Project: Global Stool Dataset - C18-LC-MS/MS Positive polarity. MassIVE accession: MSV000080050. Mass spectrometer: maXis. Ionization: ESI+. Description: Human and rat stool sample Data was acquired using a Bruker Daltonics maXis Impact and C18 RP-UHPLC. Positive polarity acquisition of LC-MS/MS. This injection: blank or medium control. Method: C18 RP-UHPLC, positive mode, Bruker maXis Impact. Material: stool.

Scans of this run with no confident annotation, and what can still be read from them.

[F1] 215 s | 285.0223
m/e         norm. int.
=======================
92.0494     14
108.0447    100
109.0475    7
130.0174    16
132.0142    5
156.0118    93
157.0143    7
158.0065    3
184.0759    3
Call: [M+H]+ of C10H9ClN4O2S, probably Sulfachloropyridazine, Nc1ccc(S(=O)(=O)Nc2ccc(Cl)nn2)cc1. Likely class: Benzene and substituted derivatives.
Fragment ions: 156.0118 C6H6NO2S+ (piece *S(=O)(=O)c1ccc(N)cc1); 108.0447 C6H6NO+ loss of C4H4ClN3OS; 92.0494 C6H6N+ (piece *c1ccc(N)cc1)
Chance of each structure for C10H9ClN4O2S [M+H]+: Sulfachloropyridazine, Nc1ccc(S(=O)(=O)Nc2ccc(Cl)nn2)cc1, p=0.83; Sulfaclozine, Nc1ccc(S(=O)(=O)Nc2cncc(Cl)n2)cc1, p=0.06; none of these, p=0.11

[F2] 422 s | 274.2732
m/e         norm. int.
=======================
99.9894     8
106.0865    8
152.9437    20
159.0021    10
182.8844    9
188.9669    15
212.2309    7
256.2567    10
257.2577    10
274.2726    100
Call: Ion formula probably C16H36NO2+.

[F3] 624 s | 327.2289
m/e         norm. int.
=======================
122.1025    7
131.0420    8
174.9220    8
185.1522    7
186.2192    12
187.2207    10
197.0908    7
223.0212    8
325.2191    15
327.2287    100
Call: Ion formula probably C20H32NaO2+. A better scan would help confirm this.

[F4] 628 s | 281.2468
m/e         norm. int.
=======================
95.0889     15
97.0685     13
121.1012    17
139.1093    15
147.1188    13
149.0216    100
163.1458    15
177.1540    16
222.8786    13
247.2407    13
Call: Ion formula probably C18H33O2+. A better scan would help confirm this. Some main peaks are unassigned, so the spectrum may be mixed.

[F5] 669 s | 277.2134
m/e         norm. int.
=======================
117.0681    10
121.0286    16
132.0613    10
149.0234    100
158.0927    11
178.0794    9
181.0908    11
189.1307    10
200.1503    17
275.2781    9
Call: Ion formula probably C18H29O2+. A better scan would help confirm this. Some main peaks are unassigned, so the spectrum may be mixed.

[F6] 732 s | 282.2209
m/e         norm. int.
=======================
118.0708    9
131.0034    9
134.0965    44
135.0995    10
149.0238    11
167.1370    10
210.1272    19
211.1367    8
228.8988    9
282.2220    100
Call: C20H28N+; most likely C20H27N as [M+H]+. No structure assigned.

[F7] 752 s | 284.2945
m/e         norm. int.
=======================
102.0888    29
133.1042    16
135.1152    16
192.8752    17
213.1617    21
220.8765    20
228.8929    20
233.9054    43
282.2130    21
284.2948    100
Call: Ion formula probably C18H38NO+. Some main peaks are unassigned, so the spectrum may be mixed.

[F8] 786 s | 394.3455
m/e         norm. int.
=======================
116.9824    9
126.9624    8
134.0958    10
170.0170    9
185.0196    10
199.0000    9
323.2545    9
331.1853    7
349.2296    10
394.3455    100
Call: Ion formula probably C28H44N+. This spectrum alone may not be enough to confirm it.

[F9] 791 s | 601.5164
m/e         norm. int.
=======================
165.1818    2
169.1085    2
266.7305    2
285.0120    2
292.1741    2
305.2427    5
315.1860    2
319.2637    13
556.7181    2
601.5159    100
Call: Ion formula probably C37H70NaO4+. A better scan would help confirm this.

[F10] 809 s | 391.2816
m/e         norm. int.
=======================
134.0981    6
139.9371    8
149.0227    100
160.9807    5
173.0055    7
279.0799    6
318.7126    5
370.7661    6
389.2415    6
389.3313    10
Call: C24H39O4+; most likely C24H38O4 as [M+H]+. No structure assigned. Likely class: Benzene and substituted derivatives. A better scan would help confirm this.
Fragment ions: 149.0227 C8H5O3+

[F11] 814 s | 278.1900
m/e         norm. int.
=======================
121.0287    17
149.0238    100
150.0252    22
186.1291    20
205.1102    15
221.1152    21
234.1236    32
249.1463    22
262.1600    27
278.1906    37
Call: Ion formula probably C20H24N+. A better scan would help confirm this. Some main peaks are unassigned, so the spectrum may be mixed.

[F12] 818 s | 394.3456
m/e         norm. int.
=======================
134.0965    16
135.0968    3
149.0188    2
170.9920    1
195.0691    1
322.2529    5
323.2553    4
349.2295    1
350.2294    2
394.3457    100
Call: Tentatively DODPA, CC(C)(C)CC(C)(C)c1ccc(Nc2ccc(C(C)(C)CC(C)(C)C)cc2)cc1 (C28H43N, [M+H]+). Likely class: Benzene and substituted derivatives.
Fragment ions: 394.3457 C28H44N+ precursor; 322.2529 C23H32N+ loss of C5H12; 134.0965 C9H12N+
Chance of each structure for C28H43N [M+H]+: DODPA, CC(C)(C)CC(C)(C)c1ccc(Nc2ccc(C(C)(C)CC(C)(C)C)cc2)cc1, p=0.51; CCC(C)CC(C)(C)c1ccc(Nc2ccc(C(C)(C)CC(C)(C)C)cc2)cc1, p=0.05; none of these, p=0.44

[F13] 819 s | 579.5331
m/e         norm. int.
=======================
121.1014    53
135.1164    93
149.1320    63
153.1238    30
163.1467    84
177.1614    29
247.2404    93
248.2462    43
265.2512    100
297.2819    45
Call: Ion formula probably C37H71O4+.
Fragment ions: 265.2512 C18H33O+; 247.2404 C18H31+; 163.1467 C12H19+; 149.1320 C11H17+; 135.1164 C10H15+; 121.1014 C9H13+

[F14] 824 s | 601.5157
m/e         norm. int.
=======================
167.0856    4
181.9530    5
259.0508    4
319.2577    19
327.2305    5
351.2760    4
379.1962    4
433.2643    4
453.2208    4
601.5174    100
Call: Ion formula probably C37H70NaO4+. This ion alone may not settle the call.

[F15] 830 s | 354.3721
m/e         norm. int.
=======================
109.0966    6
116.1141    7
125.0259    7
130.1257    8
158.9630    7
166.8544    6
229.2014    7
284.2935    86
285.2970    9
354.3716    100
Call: Ion formula probably C23H48NO+.
Fragment ions: 354.3716 C23H48NO+ precursor; 284.2935 C18H38NO+ loss of C5H10

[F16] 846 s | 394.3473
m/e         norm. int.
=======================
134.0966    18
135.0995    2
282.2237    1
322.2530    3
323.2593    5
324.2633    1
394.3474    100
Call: [M+H]+ of C28H43N, probably DODPA, CC(C)(C)CC(C)(C)c1ccc(Nc2ccc(C(C)(C)CC(C)(C)C)cc2)cc1. Likely class: Benzene and substituted derivatives.
Fragment ions: 394.3474 C28H44N+ precursor; 322.2530 C23H32N+ (piece *C(C)(C)c1ccc(Nc2ccc(C(C)(C)CC(C)(C)C)cc2)cc1); 134.0966 C9H12N+
Chance of each structure for C28H43N [M+H]+: DODPA, CC(C)(C)CC(C)(C)c1ccc(Nc2ccc(C(C)(C)CC(C)(C)C)cc2)cc1, p=0.71; CCCCCC(C)(C)c1ccc(Nc2ccc(C(C)(C)CCCCC)cc2)cc1, p=0.12; CCC(C)(C)C(C)(C)c1ccc(Nc2ccc(C(C)(C)C(C)(C)CC)cc2)cc1, p=0.04; none of these, p=0.13

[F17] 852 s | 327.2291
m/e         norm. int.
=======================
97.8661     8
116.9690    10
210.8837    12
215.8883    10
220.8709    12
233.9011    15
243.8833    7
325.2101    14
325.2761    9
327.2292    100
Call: Ion formula probably C22H31O2+. A better scan would help confirm this.

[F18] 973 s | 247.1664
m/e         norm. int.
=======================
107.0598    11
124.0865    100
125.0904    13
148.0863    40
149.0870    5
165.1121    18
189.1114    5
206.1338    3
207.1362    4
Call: Ion formula probably C12H19N6+.
Fragment ions: 207.1362 C9H15N6+ loss of C3H4; 189.1114 C10H13N4+ loss of C2H6N2; 165.1121 C8H13N4+ loss of C4H6N2; 148.0863 C8H10N3+ loss of C4H9N3; 124.0865 C6H10N3+ loss of C6H9N3; 107.0598 C6H7N2+ loss of C6H12N4

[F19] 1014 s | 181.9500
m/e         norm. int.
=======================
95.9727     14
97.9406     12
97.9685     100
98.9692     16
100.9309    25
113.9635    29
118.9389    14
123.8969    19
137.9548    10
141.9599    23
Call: Reads as inorganic or metal-containing ion. A better scan would help confirm this.

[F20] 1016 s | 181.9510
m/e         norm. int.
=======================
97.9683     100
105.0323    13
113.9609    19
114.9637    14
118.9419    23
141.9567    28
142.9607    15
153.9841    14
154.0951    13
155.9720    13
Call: Reads as inorganic or metal-containing ion. A better scan would help confirm this.
